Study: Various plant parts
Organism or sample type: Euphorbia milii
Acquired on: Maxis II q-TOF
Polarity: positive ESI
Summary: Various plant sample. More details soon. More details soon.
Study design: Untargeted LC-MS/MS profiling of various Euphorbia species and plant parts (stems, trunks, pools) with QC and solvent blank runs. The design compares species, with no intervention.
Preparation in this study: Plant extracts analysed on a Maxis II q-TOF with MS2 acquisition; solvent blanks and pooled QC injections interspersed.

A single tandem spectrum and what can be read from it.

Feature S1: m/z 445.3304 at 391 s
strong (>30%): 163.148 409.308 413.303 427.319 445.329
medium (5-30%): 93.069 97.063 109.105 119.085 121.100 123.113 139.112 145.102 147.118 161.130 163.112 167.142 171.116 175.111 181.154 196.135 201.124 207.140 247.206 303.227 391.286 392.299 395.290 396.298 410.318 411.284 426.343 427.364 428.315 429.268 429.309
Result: Mass differences fit H2O to 427.319, CH4O to 413.303, 2 H2O to 409.308. Tentative composition C28H45O4+. This scan alone may not settle the call. Estimated probability 0.87.
